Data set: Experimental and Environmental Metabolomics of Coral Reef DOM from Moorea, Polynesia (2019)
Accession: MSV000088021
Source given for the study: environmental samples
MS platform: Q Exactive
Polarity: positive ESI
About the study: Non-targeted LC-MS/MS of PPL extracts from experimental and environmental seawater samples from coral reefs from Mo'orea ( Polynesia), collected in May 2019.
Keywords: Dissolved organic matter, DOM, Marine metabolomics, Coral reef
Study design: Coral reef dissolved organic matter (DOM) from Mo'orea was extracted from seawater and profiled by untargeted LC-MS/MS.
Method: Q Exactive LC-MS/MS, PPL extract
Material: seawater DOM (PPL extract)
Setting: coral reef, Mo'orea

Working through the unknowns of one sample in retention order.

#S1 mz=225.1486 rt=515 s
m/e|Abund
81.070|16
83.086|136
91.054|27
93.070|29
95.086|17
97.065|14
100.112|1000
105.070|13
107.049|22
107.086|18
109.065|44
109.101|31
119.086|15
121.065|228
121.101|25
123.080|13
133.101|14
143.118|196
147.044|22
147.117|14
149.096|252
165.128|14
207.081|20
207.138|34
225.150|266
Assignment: Ion formula C13H21O3+; adduct and structure open. A better scan would help confirm this.

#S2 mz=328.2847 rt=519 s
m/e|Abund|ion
81.070|22|
83.086|15|
93.070|16|
95.086|27|
107.086|16|
109.101|23|
111.081|13|
119.086|12|
121.101|21|
123.081|15|
123.117|12|
128.143|1000|C8H18N+
133.101|19|
135.117|17|
163.075|14|
168.138|58|C10H18NO+
173.133|12|
200.165|157|C11H22NO2+
233.153|12|
247.170|13|
265.180|15|
275.165|17|
279.159|12|
279.231|13|
293.175|25|
310.253|104|
311.149|14|
311.185|17|
Assignment: C19H38NO3+; most likely C19H37NO3 as [M+H]+. No structure assigned. Confidence 0.86.

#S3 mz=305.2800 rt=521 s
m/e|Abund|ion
81.070|55|C6H9+
85.065|29|
93.070|57|C7H9+
95.049|29|
95.086|80|C7H11+
105.070|29|
107.086|38|
109.101|36|
119.086|50|C9H11+
121.101|37|
129.018|224|
133.101|47|C10H13+
135.117|28|
157.101|28|
159.117|28|
161.133|59|C12H17+
171.117|29|
185.081|75|
196.170|143|
211.169|40|
214.180|49|
228.196|1000|C13H26NO2+ (loss of C3H11NO)
241.228|105|C14H29N2O+ (loss of C2H8O2)
245.154|28|
245.190|30|
259.170|33|
287.165|55|
287.201|74|
Assignment: Best ion formula, uncertain: C16H37N2O3+. This ion alone may not settle the call. Confidence 0.55.

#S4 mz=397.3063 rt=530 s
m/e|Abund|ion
81.070|84|C6H9+
85.065|22|
95.049|27|
95.086|31|
97.065|13|
98.096|33|
101.060|14|
107.086|12|
109.065|12|
109.101|11|
113.060|18|
113.107|17|
114.091|1000|C6H12NO+
115.075|21|
119.085|11|
121.101|12|
123.080|17|
131.118|45|C6H15N2O+
135.080|11|
137.133|29|
143.086|14|
155.143|11|
173.081|11|
198.149|30|
208.133|119|C12H18NO2+
225.160|248|C12H21N2O2+
226.144|171|C12H20NO3+
243.170|872|C12H23N2O3+
Assignment: C22H41N2O4+; most likely C22H40N2O4 as [M+H]+. No structure assigned. Class: Fatty Acyls. Confidence 0.86.

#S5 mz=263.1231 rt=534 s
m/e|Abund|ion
77.006|304|C2H5OS+
79.054|146|C6H7+
81.070|755|C6H9+
83.086|115|C6H11+
93.070|335|C7H9+
95.086|931|C7H11+
103.021|182|C4H7OS+
105.070|89|C8H9+
107.086|459|C8H11+
109.101|403|C8H13+
117.037|377|C5H9OS+
119.053|124|C5H11OS+
119.086|115|C9H11+
121.101|629|C9H13+
123.081|115|C8H11O+
123.117|186|C9H15+
129.047|109|C7H10Cl+
133.101|110|C10H13+
135.117|305|C10H15+
137.133|298|C10H17+
143.062|221|C8H12Cl+
157.078|136|C9H14Cl+
177.164|737|C13H21+ (loss of H3ClOS)
203.107|86|
203.143|186|
227.146|642|C13H23OS+ (loss of HCl)
245.154|175|
263.123|1000|precursor
Assignment: Best ion formula, uncertain: C13H24ClOS+. Confidence 0.53.

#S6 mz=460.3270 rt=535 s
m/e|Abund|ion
87.044|126|C4H7O2+
89.060|998|
105.070|53|C8H9+
119.086|48|C9H11+
121.065|183|C8H9O+
133.065|429|C9H9O+
133.086|751|
135.081|103|C9H11O+
147.080|176|C10H11O+
147.117|49|C11H15+
149.096|85|C10H13O+
161.096|275|C11H13O+
165.091|58|C10H13O2+
175.112|550|C12H15O+
177.112|100|
201.127|72|C14H17O+
205.123|87|C13H17O2+
219.138|385|C14H19O2+
231.175|92|C16H23O+
255.159|47|C14H23O4+
263.164|107|
275.201|104|
281.175|51|
315.181|49|C16H27O6+
341.196|140|
355.212|390|
369.228|1000|
425.290|260|C24H41O6+ (loss of H2O + NH3)
Assignment: C24H46NO7+; most likely C24H42O7 as [M+NH4]+. No structure assigned. Class: Benzene and substituted derivatives. Confidence 0.99.

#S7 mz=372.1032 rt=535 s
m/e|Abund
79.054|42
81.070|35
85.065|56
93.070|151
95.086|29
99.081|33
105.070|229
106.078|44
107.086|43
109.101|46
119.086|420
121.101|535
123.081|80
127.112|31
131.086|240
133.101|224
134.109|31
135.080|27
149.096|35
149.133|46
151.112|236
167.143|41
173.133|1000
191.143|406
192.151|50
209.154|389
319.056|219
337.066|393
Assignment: Losses from the precursor: H2O + NH3 to 337.066. Fragments with one fitting formula: 151.112 C10H15O+, 133.101 C10H13+, 131.086 C10H11+, 123.081 C8H11O+, 121.101 C9H13+, 119.086 C9H11+, 105.070 C8H9+, 93.070 C7H9+, 85.065 C5H9O+. Ranked ion formulas (unconfirmed): C17H23ClNO4S+, score 0.12.

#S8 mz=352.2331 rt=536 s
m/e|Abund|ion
89.060|53|C4H9O2+
95.086|40|C7H11+
99.044|227|C5H7O2+
101.060|327|C5H9O2+
101.096|62|C6H13O+
107.086|30|
109.101|37|
121.101|28|
129.055|372|C6H9O3+
133.101|29|
159.117|34|
173.081|1000|C8H13O4+
189.148|103|C10H21O3+
201.164|34|
229.159|27|
229.195|27|
257.190|108|
271.170|41|
271.206|36|
289.180|55|
289.216|32|
299.164|36|
299.201|92|
317.175|90|
317.212|71|
334.253|56|
335.186|84|
335.221|36|
Assignment: [M+NH4]+ of C16H30O7; a weak lead is 6-[2-[2-(2-butoxyethoxy)ethoxy]ethoxy]-6-oxohexanoic acid, CCCCOCCOCCOCCOC(=O)CCCCC(=O)O or something close to it. Confidence 0.51.
Chance of each structure for C16H30O7 [M+NH4]+: 33% 6-[2-[2-(2-butoxyethoxy)ethoxy]ethoxy]-6-oxohexanoic acid, CCCCOCCOCCOCCOC(=O)CCCCC(=O)O | 67% other

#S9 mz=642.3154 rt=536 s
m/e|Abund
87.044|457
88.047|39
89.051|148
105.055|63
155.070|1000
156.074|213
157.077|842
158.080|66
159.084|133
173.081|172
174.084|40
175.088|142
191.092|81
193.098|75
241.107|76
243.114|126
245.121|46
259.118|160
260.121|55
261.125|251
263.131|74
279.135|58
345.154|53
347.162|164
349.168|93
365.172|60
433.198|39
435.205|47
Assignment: Fragments with one fitting formula: 173.081 C8H13O4+, 155.070 C8H11O3+, 105.055 C4H9O3+, 87.044 C4H7O2+.

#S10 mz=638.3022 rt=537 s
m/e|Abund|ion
87.044|287|C4H7O2+
99.044|12|
105.055|41|C4H9O3+
155.070|1000|C8H11O3+
173.081|173|C8H13O4+
191.091|81|C8H15O5+
241.107|127|C12H17O5+
259.118|249|C12H19O6+
277.128|64|C12H21O7+
327.144|15|
345.155|180|C16H25O8+
363.165|54|C16H27O9+
431.191|46|C20H31O10+
449.203|32|
Assignment: [M+NH4]+ of C28H44O15, probably CC(O)CC(=O)OC(C)CC(=O)OC(C)CC(=O)OC(C)CC(=O)OC(C)CC(=O)OC(C)CC(=O)OC(C)CC(=O)O. Confidence 0.75.
Chance of each structure for C28H44O15 [M+NH4]+: 75% CC(O)CC(=O)OC(C)CC(=O)OC(C)CC(=O)OC(C)CC(=O)OC(C)CC(=O)OC(C)CC(=O)OC(C)CC(=O)O | 25% other

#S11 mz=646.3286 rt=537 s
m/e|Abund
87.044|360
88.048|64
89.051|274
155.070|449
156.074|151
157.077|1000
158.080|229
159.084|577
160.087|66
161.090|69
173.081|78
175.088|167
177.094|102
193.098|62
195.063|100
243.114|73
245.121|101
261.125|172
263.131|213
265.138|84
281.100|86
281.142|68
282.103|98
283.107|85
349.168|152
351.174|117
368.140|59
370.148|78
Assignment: Fragments with one fitting formula: 173.081 C8H13O4+, 155.070 C8H11O3+, 87.044 C4H7O2+.

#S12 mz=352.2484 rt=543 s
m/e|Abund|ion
105.070|28|
109.101|30|
119.085|51|C9H11+
123.080|32|
131.086|34|
143.085|29|
145.101|44|C11H13+
147.117|27|
159.117|54|C12H15+
173.081|26|
185.132|37|
199.148|86|
201.164|966|C15H21+
211.148|62|
229.159|1000|
247.169|165|C16H23O2+
253.195|45|C19H25+ (loss of CH9NO4)
257.154|31|
271.206|280|C19H27O+ (loss of CH7NO3)
281.190|42|C20H25O+ (loss of H9NO3)
289.180|30|
289.216|46|C19H29O2+ (loss of CH5NO2)
299.201|600|C20H27O2+ (loss of 2 H2O + NH3)
317.178|30|
317.211|660|C20H29O3+ (loss of H2O + NH3)
334.252|24|
335.185|32|
335.222|310|C20H31O4+ (loss of NH3)
Assignment: C20H34NO4+; most likely C20H30O4 as [M+NH4]+. No structure assigned. Confidence 0.99.

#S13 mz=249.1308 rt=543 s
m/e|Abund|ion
81.070|71|C6H9+
83.086|51|C6H11+
95.086|132|C7H11+
107.086|148|C8H11+
109.101|71|C8H13+
119.086|80|C9H11+
121.101|116|C9H13+
133.101|236|C10H13+
135.117|54|C10H15+
147.117|264|C11H15+
149.133|64|C11H17+ (loss of C4H4OS)
161.042|140|C10H9S+ (loss of C5H12O)
161.133|156|C12H17+ (loss of C3H4OS)
163.058|94|C10H11S+ (loss of C5H10O)
163.148|287|C12H19+ (loss of C3H2OS)
165.127|93|C11H17O+ (loss of C4H4S)
173.132|56|C13H17+ (loss of C2H4OS)
175.058|298|C11H11S+ (loss of C4H10O)
177.164|164|C13H21+ (loss of C2OS)
189.073|196|C12H13S+ (loss of C3H8O)
189.164|341|C14H21+ (loss of COS)
203.089|75|C13H15S+ (loss of C2H6O)
203.180|289|
207.174|87|
213.164|124|
221.190|226|
231.174|122|
249.131|1000|precursor
Assignment: Best ion formula, uncertain: C15H21OS+. A better scan would help confirm this. Confidence 0.90.

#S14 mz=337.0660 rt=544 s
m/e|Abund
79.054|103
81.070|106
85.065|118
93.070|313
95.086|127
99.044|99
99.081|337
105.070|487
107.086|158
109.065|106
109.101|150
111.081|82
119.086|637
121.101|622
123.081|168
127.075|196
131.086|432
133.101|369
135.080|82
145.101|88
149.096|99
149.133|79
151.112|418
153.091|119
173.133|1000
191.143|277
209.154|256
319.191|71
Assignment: Fragments with one fitting formula: 135.080 C9H11O+, 133.101 C10H13+, 131.086 C10H11+, 127.075 C7H11O2+, 123.081 C8H11O+, 121.101 C9H13+, 119.086 C9H11+, 111.081 C7H11O+, 109.101 C8H13+, 109.065 C7H9O+, 107.086 C8H11+, 105.070 C8H9+, 99.081 C6H11O+, 99.044 C5H7O2+, 95.086 C7H11+, 93.070 C7H9+, 85.065 C5H9O+, 81.070 C6H9+, 79.054 C6H7+. Ranked ion formulas (unconfirmed): C14H18BrN4O+, score 0.10; C17H18ClO3S+, score 0.08.

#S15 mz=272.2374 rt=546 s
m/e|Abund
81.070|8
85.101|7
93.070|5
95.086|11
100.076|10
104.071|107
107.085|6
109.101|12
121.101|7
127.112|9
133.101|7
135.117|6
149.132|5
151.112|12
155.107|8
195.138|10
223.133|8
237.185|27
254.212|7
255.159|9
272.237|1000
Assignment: Fragments with one fitting formula: 135.117 C10H15+, 133.101 C10H13+, 121.101 C9H13+, 109.101 C8H13+, 107.085 C8H11+, 95.086 C7H11+, 85.101 C6H13+, 81.070 C6H9+.

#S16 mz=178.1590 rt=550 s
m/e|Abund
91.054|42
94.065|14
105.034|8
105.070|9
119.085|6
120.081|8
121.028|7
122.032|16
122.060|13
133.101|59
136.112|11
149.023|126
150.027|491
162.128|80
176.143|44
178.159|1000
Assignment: Ion formula C12H20N+; adduct and structure open.

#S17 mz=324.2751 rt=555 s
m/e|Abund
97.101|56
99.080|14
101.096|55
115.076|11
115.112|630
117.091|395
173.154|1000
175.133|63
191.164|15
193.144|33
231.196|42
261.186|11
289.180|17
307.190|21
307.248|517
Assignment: Losses from the precursor: NH3 to 307.248. Fragments with one fitting formula: 117.091 C6H13O2+, 115.112 C7H15O+, 101.096 C6H13O+, 97.101 C7H13+.

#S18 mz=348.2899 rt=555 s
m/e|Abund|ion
83.049|21|C5H7O+
85.065|21|C5H9O+
85.101|172|C6H13+
88.076|67|C4H10NO+
95.086|22|C7H11+
100.076|49|C5H10NO+
101.060|47|C5H9O2+
107.086|21|C8H11+
111.044|60|C6H7O2+
118.086|70|C5H12NO2+
129.055|50|
135.081|48|C9H11O+
147.065|32|
149.133|35|C11H17+
162.113|26|
167.143|34|C11H19O+
171.117|44|C13H15+
185.153|35|C11H21O2+
221.116|19|
222.149|109|C13H20NO2+
261.221|37|C18H29O+ (loss of C4H9NO)
267.175|23|
271.170|53|
285.184|24|
295.166|23|
313.176|42|
331.190|54|
348.289|1000|precursor
Assignment: Best ion formula, uncertain: C22H38NO2+. Confidence 0.72.

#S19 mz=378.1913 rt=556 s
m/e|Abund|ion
81.070|22|
91.054|37|
95.049|18|
95.086|11|
107.049|40|
109.029|160|C6H5O2+
109.065|123|C7H9O+
111.044|50|C6H7O2+
115.076|14|
119.049|26|
121.101|11|
129.055|13|
135.044|117|C8H7O2+
135.080|11|
137.060|1000|C8H9O2+
153.055|20|
163.076|391|C10H11O2+
172.956|14|
181.086|169|C10H13O3+
201.112|116|C10H17O4+
207.102|23|
225.112|123|C12H17O4+
315.197|12|
317.138|24|
343.191|13|
361.165|53|C20H25O6+ (loss of NH3)
361.203|13|
378.193|134|precursor
Assignment: [M+NH4]+ of C20H24O6; best candidate, uncertain: Dibenzo-18-crown-6, c1ccc2c(c1)OCCOCCOc1ccccc1OCCOCCO2. Class: Organooxygen compounds. Confidence 0.69.
Chance of each structure for C20H24O6 [M+NH4]+: 69% Dibenzo-18-crown-6, c1ccc2c(c1)OCCOCCOc1ccccc1OCCOCCO2 | 7% c1ccc2c(c1)OCCOCCOCCOc1ccccc1OCCO2 | 24% other
